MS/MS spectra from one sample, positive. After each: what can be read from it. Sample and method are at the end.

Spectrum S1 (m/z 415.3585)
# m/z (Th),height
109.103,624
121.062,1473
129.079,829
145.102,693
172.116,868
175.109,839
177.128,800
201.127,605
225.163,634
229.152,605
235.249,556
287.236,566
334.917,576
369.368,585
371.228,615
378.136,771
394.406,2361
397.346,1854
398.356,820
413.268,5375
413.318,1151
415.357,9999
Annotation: Tentative composition C28H47O2+. A better scan would help confirm this. Eluted at 677 s.

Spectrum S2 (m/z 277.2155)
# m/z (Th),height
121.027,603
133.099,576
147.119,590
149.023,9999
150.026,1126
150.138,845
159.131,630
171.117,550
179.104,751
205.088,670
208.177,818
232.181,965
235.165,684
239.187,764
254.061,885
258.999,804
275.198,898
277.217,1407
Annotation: Tentative composition C18H29O2+. Another ion of the same compound would help confirm this. Much of the strong signal is not assigned to this ion. Eluted at 430 s.

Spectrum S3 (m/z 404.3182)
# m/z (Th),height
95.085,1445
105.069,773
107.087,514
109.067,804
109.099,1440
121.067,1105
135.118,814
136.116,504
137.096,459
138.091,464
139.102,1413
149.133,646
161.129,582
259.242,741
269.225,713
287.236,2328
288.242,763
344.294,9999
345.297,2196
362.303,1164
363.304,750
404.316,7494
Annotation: Tentative composition C25H42NO3+. Confidence 0.58. Eluted at 569 s.
Peaks: 404.316: C25H42NO3+ precursor; 362.303: C23H40NO2+ (loss of C2H2O); 344.294: C23H38NO+ (loss of C2H4O2); 287.236: C20H31O+ (loss of C5H11NO2); 269.225: C20H29+ (loss of C5H13NO3); 259.242: C19H31+ (loss of C6H11NO3); 149.133: C11H17+; 138.091: C8H12NO+; 137.096: C9H13O+; 135.118: C10H15+; 107.087: C8H11+; 105.069: C8H9+; 95.085: C7H11+

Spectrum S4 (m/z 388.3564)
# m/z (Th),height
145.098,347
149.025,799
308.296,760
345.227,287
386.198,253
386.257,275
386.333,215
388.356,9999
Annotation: The ion is C24H47NNaO+. Another ion of the same compound would help confirm this. Eluted at 720 s.

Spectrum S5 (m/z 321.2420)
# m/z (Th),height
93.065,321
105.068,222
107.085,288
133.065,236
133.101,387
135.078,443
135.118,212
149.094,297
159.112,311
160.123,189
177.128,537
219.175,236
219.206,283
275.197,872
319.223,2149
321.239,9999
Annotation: Tentative composition C20H33O3+. Eluted at 537 s.

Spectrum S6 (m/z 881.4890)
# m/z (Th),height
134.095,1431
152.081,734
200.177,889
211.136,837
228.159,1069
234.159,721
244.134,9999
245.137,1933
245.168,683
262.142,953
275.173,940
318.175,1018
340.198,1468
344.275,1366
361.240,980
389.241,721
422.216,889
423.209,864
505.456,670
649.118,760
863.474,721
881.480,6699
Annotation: Tentative composition C46H69N6O9S+. Confidence 0.58. Eluted at 376 s.
Peaks: 881.480: C46H69N6O9S+ precursor; 863.474: C46H67N6O8S+ (loss of H2O); 344.275: C18H38N3OS+; 228.159: C12H22NO3+; 152.081: C7H10N3O+; 134.095: C9H12N+
Chance of each structure for C46H68N6O9S [M+H]+: Carriebowmide, CCCC1NC(=O)C(C)NC(=O)C(CC(C)C)N(C)C(=O)C(Cc2ccccc2)NC(=O)C(CC[S+](C)[O-])NC(=O)C(Cc2ccccc2)N(C)C(=O)C(C(C)C)OC(=O)C1C, p=38%; not listed, p=62%

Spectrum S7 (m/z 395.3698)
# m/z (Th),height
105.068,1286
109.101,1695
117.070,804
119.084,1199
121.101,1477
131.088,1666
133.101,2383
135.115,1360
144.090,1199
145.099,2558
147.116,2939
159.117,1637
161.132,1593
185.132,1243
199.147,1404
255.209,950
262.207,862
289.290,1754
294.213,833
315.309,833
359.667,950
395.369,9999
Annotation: Tentative composition C29H47+. The call may need more than this one scan. Confidence 0.57. Eluted at 547 s.
Peaks: 395.369: C29H47+ precursor; 289.290: C21H37+ (loss of C8H10); 255.209: C19H27+ (loss of C10H20); 199.147: C15H19+ (loss of C14H28); 185.132: C14H17+; 161.132: C12H17+; 159.117: C12H15+; 147.116: C11H15+; 145.099: C11H13+; 135.115: C10H15+; 133.101: C10H13+; 121.101: C9H13+; 119.084: C9H11+; 117.070: C9H9+; 109.101: C8H13+

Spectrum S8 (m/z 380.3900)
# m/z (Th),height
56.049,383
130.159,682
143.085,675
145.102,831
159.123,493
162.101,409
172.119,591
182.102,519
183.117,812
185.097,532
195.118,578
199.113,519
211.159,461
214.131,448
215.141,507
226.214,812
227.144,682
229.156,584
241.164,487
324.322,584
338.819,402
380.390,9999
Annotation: Tentative composition C25H50NO+. A better scan would help confirm this. Eluted at 747 s.

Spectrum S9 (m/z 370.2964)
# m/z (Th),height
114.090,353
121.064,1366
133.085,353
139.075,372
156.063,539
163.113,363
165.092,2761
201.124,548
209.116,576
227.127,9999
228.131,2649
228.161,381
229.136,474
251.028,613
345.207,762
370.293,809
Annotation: [M+NH4]+ of C21H36O4; a weak lead is CCCCCCC(C)(C)c1ccc(OCCOCCOCCO)cc1 or something close to it. Confidence 0.50. Eluted at 475 s.
Peaks: 370.293: C21H40NO4+ precursor; 227.127: C12H19O4+ (loss of C9H21N); 165.092: C10H13O2+; 121.064: C8H9O+
Chance of each structure for C21H36O4 [M+NH4]+: CCCCCCC(C)(C)c1ccc(OCCOCCOCCO)cc1, p=43%; 2-[2-[2-(4-nonylphenoxy)ethoxy]ethoxy]ethanol, CCCCCCCCCc1ccc(OCCOCCOCCO)cc1, p=3%; not listed, p=54%

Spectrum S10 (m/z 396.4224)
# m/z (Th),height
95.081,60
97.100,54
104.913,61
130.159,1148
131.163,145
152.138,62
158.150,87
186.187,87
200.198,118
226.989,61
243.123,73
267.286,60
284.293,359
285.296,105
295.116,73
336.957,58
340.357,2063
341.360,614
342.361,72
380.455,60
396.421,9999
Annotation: Ion C26H54NO+, likely [M+H]+ of C26H53NO; structure open. A better scan would help confirm this. Confidence 0.83. Eluted at 816 s.
Peaks: 396.421: C26H54NO+ precursor; 340.357: C22H46NO+ (loss of C4H8); 284.293: C18H38NO+ (loss of C8H16); 186.187: C11H24NO+; 130.159: C8H20N+
Chance of each structure for C26H53NO [M+H]+: N,N-dibutyloctadecanamide, CCCCCCCCCCCCCCCCCC(=O)N(CCCC)CCCC, p=16%; N,N-bis(2-methylpropyl)octadecanamide, CCCCCCCCCCCCCCCCCC(=O)N(CC(C)C)CC(C)C, p=14%; not listed, p=70%

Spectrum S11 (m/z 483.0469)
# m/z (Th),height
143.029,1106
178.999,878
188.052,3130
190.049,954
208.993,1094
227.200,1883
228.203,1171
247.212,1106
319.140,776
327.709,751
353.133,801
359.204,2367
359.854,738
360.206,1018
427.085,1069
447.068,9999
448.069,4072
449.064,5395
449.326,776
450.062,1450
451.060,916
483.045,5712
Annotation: Tentatively Barbamide, COC(=CC(=O)N(C)C(Cc1ccccc1)c1nccs1)CC(C)C(Cl)(Cl)Cl (C20H23Cl3N2O2S, [M+Na]+). Eluted at 453 s.

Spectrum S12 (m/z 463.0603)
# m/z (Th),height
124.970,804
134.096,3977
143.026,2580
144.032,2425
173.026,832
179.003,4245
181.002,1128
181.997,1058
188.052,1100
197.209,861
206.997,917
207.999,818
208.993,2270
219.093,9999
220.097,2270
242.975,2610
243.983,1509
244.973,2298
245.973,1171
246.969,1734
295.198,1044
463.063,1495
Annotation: Tentative composition C20H24Cl3N2O2S+. What was isolated is the M+2 isotope of that ion. Confidence 0.58. Eluted at 407 s.

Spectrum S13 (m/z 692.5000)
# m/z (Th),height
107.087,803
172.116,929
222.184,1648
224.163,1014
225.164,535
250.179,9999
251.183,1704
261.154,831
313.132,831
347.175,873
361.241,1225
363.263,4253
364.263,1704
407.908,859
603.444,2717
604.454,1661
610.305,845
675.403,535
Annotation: Ion C37H66N5O7+, likely [M+H]+ of C37H65N5O7; structure open. Likely class: Carboxylic acids and derivatives. Confidence 0.89. Eluted at 343 s.
Peaks: 261.154: C10H21N4O4+; 225.164: C17H21+; 107.087: C8H11+
Chance of each structure for C37H65N5O7 [M+H]+: C#CCCCCC(C)C(=O)N(C)C(C(=O)N(C)C(C(=O)NC(C(=O)N(C)C(C(=O)NC(C)C(=O)O)C(C)CC)C(C)CC)C(C)C)C(C)C (in silico), p=22%; not listed, p=78%

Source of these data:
Sample origin: Cyanobacteria
Mass spectrometer: maXis
Preparation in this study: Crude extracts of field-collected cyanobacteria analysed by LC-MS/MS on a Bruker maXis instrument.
Method: maXis LC-MS/MS
Material: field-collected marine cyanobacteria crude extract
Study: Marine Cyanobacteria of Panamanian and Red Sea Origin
